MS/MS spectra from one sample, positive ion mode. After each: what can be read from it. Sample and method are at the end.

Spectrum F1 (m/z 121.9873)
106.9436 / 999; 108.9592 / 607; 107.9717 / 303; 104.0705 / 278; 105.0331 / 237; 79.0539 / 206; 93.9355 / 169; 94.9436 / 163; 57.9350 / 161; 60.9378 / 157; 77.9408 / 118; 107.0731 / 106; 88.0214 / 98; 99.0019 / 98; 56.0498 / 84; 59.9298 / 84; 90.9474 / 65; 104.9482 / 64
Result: Reads as inorganic or metal-containing ion. RT = 676 s

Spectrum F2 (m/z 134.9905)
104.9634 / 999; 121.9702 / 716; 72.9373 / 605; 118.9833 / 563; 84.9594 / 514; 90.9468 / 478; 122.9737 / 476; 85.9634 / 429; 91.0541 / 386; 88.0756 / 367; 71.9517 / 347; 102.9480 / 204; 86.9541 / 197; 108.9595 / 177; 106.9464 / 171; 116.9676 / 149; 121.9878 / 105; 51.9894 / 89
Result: Reads as inorganic or metal-containing ion. RT = 676 s

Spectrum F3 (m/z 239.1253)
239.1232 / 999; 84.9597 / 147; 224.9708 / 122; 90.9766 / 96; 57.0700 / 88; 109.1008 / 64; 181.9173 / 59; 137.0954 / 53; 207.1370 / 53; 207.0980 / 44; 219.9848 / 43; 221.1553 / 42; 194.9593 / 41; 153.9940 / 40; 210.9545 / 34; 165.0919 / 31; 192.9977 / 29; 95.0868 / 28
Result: Losses from the precursor: CH4O to 207.0980. Formula: undetermined. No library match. RT = 677 s

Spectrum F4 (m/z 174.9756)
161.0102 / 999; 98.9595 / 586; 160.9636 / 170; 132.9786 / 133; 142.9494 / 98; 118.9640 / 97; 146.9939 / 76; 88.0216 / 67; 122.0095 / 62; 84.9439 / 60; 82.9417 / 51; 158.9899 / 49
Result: Reads as inorganic or metal-containing ion. RT = 677 s

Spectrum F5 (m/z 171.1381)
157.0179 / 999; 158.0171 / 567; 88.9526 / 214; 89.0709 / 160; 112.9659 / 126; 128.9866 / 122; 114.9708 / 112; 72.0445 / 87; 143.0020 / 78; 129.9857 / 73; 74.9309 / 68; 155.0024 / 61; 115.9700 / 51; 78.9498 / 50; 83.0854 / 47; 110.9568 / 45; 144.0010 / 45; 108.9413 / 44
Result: Tentative composition C10H19O2+. This spectrum alone may not be enough to confirm it. Much of the strong signal is not assigned to this ion. RT = 678 s

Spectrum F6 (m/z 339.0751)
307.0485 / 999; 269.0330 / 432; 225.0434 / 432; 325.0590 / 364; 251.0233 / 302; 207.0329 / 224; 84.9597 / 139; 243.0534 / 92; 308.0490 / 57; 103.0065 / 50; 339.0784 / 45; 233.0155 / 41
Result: Reads as metal adduct ion. RT = 679 s

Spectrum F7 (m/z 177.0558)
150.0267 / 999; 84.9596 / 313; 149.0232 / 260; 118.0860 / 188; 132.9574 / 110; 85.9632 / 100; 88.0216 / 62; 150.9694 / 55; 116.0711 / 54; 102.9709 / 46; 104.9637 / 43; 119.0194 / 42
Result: Losses from the precursor: C2H4 to 149.0232. Formula: undetermined. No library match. RT = 679 s

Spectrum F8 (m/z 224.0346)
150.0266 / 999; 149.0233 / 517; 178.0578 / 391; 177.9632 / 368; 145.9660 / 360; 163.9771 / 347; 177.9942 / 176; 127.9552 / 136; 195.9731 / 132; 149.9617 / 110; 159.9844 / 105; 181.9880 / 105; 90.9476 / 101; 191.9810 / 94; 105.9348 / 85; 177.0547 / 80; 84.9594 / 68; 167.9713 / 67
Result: Reads as inorganic or metal-containing ion. RT = 679 s

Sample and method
Organism: Mus musculus
MS platform: Q Exactive HF
Material: pancreatic islets
Data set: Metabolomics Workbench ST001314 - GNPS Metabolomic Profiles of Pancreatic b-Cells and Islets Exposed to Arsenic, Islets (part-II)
